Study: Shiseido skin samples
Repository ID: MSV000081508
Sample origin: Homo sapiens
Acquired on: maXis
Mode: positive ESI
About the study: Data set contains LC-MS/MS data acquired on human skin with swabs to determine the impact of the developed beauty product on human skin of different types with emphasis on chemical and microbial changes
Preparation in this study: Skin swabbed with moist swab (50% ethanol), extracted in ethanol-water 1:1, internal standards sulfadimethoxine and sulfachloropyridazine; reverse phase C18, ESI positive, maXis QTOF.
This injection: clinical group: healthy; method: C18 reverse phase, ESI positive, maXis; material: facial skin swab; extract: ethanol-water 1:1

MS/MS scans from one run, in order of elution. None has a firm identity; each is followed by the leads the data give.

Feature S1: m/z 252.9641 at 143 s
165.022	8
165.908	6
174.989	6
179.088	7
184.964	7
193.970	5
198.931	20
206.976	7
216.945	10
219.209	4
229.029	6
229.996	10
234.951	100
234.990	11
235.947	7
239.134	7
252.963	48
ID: Reads as inorganic or metal-containing ion. This scan alone may not settle the call. Estimated probability 0.75.

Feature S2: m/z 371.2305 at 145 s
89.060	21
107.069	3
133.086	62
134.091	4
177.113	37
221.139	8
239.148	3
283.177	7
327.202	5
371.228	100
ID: Likely Octaethylene glycol, OCCOCCOCCOCCOCCOCCOCCOCCO (C16H34O9, [M+H]+). Class: Organooxygen compounds. Estimated probability 0.86.
Possible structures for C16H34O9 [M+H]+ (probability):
Octaethylene glycol, OCCOCCOCCOCCOCCOCCOCCOCCO (86%)
something else (14%)
Fragment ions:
m/z 371.228 C16H35O9+ (precursor)
m/z 327.202 C14H31O8+
m/z 283.177 C12H27O7+ (piece *OCCOCCOCCOCCOCCOCCO)
m/z 239.148 C10H23O6+ (piece *OCCOCCOCCOCCOCCO)
m/z 221.139 C10H21O5+ (piece *CCOCCOCCOCCOCCO)
m/z 177.113 C8H17O4+ (piece *CCOCCOCCOCCO)
m/z 133.086 C6H13O3+ (piece *CCOCCOCCO)
m/z 107.069 C4H11O3+ (piece *OCCOCCO)
m/z 89.060 C4H9O2+ (piece *CCOCCO)

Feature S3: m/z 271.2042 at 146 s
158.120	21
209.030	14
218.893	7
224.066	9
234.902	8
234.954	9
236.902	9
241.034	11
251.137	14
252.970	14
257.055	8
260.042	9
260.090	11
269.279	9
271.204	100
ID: Best ion formula, uncertain: C14H27N2O3+. This scan alone may not settle the call.

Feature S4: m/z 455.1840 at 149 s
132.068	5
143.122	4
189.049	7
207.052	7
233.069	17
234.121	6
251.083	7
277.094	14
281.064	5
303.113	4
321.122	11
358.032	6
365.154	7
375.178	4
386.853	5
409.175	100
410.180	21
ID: Reads as metal adduct ion. Estimated probability 0.56.

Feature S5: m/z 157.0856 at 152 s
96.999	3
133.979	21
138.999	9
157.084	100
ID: Best ion formula, uncertain: C6H14NaO3+. This scan alone may not settle the call.

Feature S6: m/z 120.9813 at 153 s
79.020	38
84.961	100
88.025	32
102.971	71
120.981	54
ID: Reads as inorganic or metal-containing ion. This scan alone may not settle the call. Estimated probability 0.71.

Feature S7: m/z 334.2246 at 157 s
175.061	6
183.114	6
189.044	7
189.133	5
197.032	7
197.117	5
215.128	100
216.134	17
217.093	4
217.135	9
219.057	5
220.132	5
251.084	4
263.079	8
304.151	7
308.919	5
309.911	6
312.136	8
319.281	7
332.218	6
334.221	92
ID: Candidate ion formulas, none certain: C16H32NO6+ (36% of fragment height). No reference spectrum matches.

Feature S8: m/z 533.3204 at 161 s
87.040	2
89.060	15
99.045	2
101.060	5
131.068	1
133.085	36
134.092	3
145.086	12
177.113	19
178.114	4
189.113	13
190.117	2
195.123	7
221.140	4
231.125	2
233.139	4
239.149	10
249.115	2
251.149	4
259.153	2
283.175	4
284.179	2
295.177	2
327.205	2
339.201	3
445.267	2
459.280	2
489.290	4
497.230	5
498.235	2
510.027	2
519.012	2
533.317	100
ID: Ion C23H49O13+, likely [M+H]+ of C23H48O13; structure open. Estimated probability 0.79.
Possible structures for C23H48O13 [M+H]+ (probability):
OCCOCCOCCOCCOCCOCC(O)COCCOCCOCCOCCOCCO (in silico) (5%)
OCCOCCOCCOCCOCCOCCOCC(O)COCCOCCOCCOCCO (in silico) (3%)
OCCOCCOCCOCC(COCCOCCO)(COCCOCCO)COCCOCCO (3%)
something else (89%)
Fragment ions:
m/z 533.317 C23H49O13+ (precursor)
m/z 489.290 C21H45O12+
m/z 459.280 C20H43O11+
m/z 445.267 C19H41O11+
m/z 339.201 C15H31O8+
m/z 327.205 C14H31O8+
m/z 295.177 C13H27O7+
m/z 283.175 C12H27O7+
m/z 259.153 C13H23O5+
m/z 251.149 C11H23O6+
m/z 249.115 C14H17O4+
m/z 239.149 C10H23O6+
m/z 233.139 C11H21O5+
m/z 231.125 C11H19O5+
m/z 221.140 C10H21O5+
m/z 195.123 C8H19O5+
m/z 189.113 C9H17O4+
m/z 177.113 C8H17O4+
m/z 145.086 C7H13O3+
m/z 133.085 C6H13O3+
m/z 101.060 C5H9O2+
m/z 99.045 C5H7O2+
m/z 89.060 C4H9O2+

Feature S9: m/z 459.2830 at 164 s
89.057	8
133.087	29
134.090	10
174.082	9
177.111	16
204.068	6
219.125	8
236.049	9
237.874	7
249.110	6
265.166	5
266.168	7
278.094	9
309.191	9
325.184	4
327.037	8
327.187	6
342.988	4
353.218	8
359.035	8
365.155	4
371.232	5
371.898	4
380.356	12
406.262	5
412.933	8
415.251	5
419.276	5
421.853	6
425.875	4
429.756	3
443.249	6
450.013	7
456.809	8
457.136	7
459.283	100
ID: [M+H]+ of C20H42O11; best candidate, uncertain: decaethylene glycol, OCCOCCOCCOCCOCCOCCOCCOCCOCCOCCO.

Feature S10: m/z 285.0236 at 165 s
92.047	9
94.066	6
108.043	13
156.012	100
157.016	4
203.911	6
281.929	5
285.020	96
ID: Likely Sulfachloropyridazine, Nc1ccc(S(=O)(=O)Nc2ccc(Cl)nn2)cc1 (C10H9ClN4O2S, [M+H]+). Estimated probability 0.88.
Possible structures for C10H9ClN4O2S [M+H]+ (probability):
Sulfachloropyridazine, Nc1ccc(S(=O)(=O)Nc2ccc(Cl)nn2)cc1 (88%)
Sulfaclozine, Nc1ccc(S(=O)(=O)Nc2cncc(Cl)n2)cc1 (4%)
something else (8%)
Fragment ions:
m/z 285.020 C10H10ClN4O2S+ (precursor)
m/z 156.012 C6H6NO2S+ (piece *S(=O)(=O)c1ccc(N)cc1)
m/z 94.066 C6H8N+ (piece *c1ccc(N)cc1)

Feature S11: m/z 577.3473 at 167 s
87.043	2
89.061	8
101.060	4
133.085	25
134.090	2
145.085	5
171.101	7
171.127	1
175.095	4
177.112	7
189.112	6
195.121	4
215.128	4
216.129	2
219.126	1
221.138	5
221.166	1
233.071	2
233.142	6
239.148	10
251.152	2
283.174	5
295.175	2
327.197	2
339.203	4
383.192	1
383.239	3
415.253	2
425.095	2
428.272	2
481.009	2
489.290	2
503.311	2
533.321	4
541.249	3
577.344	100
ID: Ion C25H53O14+, likely [M+H]+ of C25H52O14; structure open. Estimated probability 0.76.
Fragment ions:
m/z 577.344 C25H53O14+ (precursor)
m/z 533.321 C23H49O13+
m/z 503.311 C22H47O12+
m/z 489.290 C21H45O12+
m/z 415.253 C18H39O10+
m/z 339.203 C15H31O8+
m/z 295.175 C13H27O7+
m/z 283.174 C12H27O7+
m/z 251.152 C11H23O6+
m/z 239.148 C10H23O6+
m/z 221.138 C10H21O5+
m/z 215.128 C11H19O4+
m/z 195.121 C8H19O5+
m/z 189.112 C9H17O4+
m/z 177.112 C8H17O4+
m/z 175.095 C8H15O4+
m/z 171.101 C9H15O3+
m/z 145.085 C7H13O3+
m/z 133.085 C6H13O3+
m/z 101.060 C5H9O2+
m/z 89.061 C4H9O2+
m/z 87.043 C4H7O2+

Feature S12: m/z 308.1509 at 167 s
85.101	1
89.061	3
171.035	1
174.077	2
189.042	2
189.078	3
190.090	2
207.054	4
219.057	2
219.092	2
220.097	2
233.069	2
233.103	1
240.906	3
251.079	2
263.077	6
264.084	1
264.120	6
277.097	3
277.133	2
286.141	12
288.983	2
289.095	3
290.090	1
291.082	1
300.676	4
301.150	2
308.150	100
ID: Low-mass fragments fit 89.061 C4H9O2+, 85.101 C6H13+. Commonly read as 89.061 (polyethylene glycol unit), though other structures fit. No formula scored well. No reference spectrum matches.

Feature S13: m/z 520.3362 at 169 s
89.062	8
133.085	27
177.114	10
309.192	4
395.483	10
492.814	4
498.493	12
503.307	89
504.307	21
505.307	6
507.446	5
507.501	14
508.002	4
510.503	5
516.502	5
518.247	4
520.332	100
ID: Best ion formula, uncertain: C22H50NO12+. This scan alone may not settle the call. Estimated probability 0.72.
Fragment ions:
m/z 520.332 C22H50NO12+ (precursor)
m/z 504.307 C21H46NO12+
m/z 503.307 C22H47O12+
m/z 177.114 C8H17O4+
m/z 133.085 C6H13O3+

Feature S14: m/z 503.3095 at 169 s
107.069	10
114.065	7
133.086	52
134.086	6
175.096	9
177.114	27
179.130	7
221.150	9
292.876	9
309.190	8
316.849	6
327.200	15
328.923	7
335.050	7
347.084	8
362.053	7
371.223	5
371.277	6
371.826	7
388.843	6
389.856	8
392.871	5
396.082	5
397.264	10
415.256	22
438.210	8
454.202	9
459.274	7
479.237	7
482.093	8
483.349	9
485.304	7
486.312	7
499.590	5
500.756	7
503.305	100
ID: Likely undecaethylene glycol, OCCOCCOCCOCCOCCOCCOCCOCCOCCOCCOCCO (C22H46O12, [M+H]+).

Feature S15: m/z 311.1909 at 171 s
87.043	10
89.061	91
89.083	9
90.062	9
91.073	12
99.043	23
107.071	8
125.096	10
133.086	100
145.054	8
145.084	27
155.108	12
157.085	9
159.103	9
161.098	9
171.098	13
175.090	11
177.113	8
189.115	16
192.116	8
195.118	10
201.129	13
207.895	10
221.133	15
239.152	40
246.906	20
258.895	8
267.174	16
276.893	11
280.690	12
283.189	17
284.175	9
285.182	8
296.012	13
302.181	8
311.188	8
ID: Low-mass fragments fit 89.061 C4H9O2+, 87.043 C4H7O2+. Commonly read as 89.061 (polyethylene glycol unit), though other structures fit. No formula scored well. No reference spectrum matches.
